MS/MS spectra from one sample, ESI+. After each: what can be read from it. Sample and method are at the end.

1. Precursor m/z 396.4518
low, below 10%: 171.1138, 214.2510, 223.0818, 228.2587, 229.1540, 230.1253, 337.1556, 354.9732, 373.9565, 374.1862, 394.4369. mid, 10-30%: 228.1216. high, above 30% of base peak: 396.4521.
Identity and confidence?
Tentative composition C27H58N+. This scan alone may not settle the call. It comes off at 564 s.

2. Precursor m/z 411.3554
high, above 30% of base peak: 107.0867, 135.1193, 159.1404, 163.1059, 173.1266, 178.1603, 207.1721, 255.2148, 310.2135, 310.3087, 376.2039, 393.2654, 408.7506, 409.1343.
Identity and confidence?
Small ions: 163.1059 C6H15N2O3+, 107.0867 C8H11+. No confident formula. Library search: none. It comes off at 454 s.

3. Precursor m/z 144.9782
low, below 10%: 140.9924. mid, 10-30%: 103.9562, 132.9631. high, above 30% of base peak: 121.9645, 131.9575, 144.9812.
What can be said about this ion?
Likely inorganic or metal-containing ion. This scan alone may not settle the call. It comes off at 584 s.

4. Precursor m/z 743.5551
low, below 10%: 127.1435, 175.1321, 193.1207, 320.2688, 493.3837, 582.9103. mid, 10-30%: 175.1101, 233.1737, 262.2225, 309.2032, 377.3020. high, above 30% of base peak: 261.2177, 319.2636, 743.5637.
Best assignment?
Tentative composition C42H80O8P+. This ion alone may not settle the call. It comes off at 523 s.

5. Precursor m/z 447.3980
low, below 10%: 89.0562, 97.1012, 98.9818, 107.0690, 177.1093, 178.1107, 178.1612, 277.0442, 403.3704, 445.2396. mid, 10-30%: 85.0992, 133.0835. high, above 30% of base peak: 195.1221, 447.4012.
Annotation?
Small ions: 107.0690 C4H11O3+, 97.1012 C7H13+, 85.0992 C6H13+. No confident formula. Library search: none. It comes off at 517 s.

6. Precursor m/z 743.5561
low, below 10%: 107.0485 [C7H7O+], 163.1098 [C11H15O+], 193.1208 [C12H17O2+], 301.2463, 303.2634, 320.2604, 435.3428. mid, 10-30%: 117.0866, 127.1488 [C9H19+], 262.2251, 377.3073 [C24H41O3+], 743.5582 [C42H80O8P+ precursor]. high, above 30% of base peak: 261.2221 [C18H29O+], 319.2627 [C21H35O2+].
What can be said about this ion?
Tentative composition C42H80O8P+. This ion alone may not settle the call. It comes off at 524 s.

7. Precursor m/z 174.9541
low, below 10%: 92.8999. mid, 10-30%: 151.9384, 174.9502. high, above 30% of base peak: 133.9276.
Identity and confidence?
Likely inorganic or metal-containing ion. It comes off at 570 s.

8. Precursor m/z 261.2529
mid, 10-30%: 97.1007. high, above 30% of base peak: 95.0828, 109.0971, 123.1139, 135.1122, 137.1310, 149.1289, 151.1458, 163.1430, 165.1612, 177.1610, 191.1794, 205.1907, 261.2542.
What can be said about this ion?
Mass differences fit C4H8 to 205.1907. Small ions: 97.1007 C7H13+. No confident formula. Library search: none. It comes off at 455 s.

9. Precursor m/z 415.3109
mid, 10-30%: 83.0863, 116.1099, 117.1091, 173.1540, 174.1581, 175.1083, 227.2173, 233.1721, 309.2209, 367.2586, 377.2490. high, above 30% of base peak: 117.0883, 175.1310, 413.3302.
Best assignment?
Small ions: 174.1581 C8H20N3O+, 83.0863 C6H11+. No confident formula. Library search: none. It comes off at 463 s.

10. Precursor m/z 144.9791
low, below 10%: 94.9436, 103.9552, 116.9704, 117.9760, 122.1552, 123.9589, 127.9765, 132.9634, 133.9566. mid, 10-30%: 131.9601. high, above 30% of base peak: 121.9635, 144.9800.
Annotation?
Likely inorganic or metal-containing ion. It comes off at 588 s.

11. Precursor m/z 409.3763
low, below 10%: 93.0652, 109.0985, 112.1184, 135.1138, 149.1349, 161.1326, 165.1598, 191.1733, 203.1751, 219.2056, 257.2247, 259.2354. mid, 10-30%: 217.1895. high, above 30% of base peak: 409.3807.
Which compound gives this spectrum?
Tentative formulas, best first: C25H49N2O2+ 0.14. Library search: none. It comes off at 472 s.

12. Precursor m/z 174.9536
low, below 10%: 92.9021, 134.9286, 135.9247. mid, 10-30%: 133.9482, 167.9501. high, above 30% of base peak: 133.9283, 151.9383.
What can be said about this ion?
Likely inorganic or metal-containing ion. It comes off at 576 s.

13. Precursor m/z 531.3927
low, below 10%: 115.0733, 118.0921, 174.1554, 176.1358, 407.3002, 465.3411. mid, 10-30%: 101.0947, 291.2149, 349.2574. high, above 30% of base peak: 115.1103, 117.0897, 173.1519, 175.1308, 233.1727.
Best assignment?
Tentative formulas, best first: C29H55O8+ 0.18. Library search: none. It comes off at 512 s.

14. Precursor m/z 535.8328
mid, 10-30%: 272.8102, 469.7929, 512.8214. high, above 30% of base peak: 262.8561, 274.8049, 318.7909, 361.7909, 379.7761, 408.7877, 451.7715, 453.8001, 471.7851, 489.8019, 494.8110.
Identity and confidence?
No confident formula. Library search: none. It comes off at 589 s.

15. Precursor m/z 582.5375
low, below 10%: 264.2672 [C18H34N+], 265.2679, 270.2780 [C17H36NO+], 283.2841, 300.2876 [C18H38NO2+], 301.2907, 318.3006 [C18H40NO3+], 546.5221 [C36H68NO2+ (loss of 2 H2O)], 566.5518, 579.6656. mid, 10-30%: 282.2770 [C18H36NO+], 564.5340 [C36H70NO3+ (loss of H2O)], 565.5378. high, above 30% of base peak: 582.5446 [C36H72NO4+ precursor].
Which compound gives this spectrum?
Ion C36H72NO4+, likely [M+H]+ of C36H71NO4; structure open. This scan alone may not settle the call. It comes off at 576 s.

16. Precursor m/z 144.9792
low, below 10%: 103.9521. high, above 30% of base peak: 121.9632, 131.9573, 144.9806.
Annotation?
Likely inorganic or metal-containing ion. It comes off at 550 s.

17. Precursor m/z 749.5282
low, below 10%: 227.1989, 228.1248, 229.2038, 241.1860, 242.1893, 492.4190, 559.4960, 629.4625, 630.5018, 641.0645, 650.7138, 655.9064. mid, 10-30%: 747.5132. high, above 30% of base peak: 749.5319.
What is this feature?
Tentative composition C38H78NaO12+. This ion alone may not settle the call. It comes off at 474 s.

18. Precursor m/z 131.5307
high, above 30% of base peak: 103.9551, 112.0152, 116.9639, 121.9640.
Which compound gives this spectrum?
Likely inorganic or metal-containing ion. This scan alone may not settle the call. It comes off at 588 s.

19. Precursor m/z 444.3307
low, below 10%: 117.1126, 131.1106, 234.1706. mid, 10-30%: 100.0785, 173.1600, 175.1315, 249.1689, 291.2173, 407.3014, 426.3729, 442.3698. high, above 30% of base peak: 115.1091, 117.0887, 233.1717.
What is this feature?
Small ions: 117.1126 C4H13N4+. No confident formula. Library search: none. It comes off at 476 s.

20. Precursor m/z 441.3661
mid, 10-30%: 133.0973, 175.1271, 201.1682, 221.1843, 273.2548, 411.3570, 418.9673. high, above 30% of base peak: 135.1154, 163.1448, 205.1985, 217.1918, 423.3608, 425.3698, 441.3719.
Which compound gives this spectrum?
Mass differences fit CH2O to 411.3570. Tentative formulas, best first: C25H49N2O4+ 0.18. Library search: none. It comes off at 470 s.

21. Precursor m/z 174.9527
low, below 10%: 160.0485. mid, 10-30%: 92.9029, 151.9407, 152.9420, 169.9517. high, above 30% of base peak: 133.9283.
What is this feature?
Likely inorganic or metal-containing ion. It comes off at 577 s.

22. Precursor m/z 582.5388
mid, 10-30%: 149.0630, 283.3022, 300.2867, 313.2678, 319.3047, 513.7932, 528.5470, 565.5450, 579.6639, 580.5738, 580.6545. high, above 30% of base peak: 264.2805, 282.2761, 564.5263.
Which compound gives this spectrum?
The ion is C36H72NO4+. This scan alone may not settle the call. It comes off at 578 s.

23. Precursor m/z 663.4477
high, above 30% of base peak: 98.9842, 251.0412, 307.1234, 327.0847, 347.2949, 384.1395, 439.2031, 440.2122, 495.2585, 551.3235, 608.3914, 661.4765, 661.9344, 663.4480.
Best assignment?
The ion is C42H64O4P+. This scan alone may not settle the call. It comes off at 568 s.

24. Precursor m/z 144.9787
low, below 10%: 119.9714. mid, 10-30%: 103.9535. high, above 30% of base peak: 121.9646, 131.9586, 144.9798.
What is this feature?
Likely inorganic or metal-containing ion. It comes off at 553 s.

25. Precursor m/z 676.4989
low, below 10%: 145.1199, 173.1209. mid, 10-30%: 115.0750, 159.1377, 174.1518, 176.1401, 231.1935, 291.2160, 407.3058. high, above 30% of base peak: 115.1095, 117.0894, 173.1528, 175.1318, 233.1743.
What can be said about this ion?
No confident formula. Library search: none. It comes off at 564 s.

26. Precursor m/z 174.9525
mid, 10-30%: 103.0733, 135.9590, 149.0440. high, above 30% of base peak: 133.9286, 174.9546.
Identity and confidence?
Likely inorganic or metal-containing ion. This scan alone may not settle the call. It comes off at 578 s.

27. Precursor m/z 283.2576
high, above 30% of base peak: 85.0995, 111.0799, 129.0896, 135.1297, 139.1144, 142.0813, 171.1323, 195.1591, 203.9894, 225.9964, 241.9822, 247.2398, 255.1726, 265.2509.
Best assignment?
No confident formula. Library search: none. It comes off at 470 s.

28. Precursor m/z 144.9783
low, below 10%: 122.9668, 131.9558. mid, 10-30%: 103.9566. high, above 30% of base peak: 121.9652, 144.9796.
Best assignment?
Likely inorganic or metal-containing ion. It comes off at 548 s.

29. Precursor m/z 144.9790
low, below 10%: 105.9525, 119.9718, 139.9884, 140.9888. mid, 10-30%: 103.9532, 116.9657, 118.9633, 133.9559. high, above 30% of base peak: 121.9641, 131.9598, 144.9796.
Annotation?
Likely inorganic or metal-containing ion. It comes off at 587 s.

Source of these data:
Organism: Homo sapiens
MS platform: maXis
Preparation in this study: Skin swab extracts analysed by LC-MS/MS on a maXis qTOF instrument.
This injection: material: skin swab extract
Data set: skin swabs
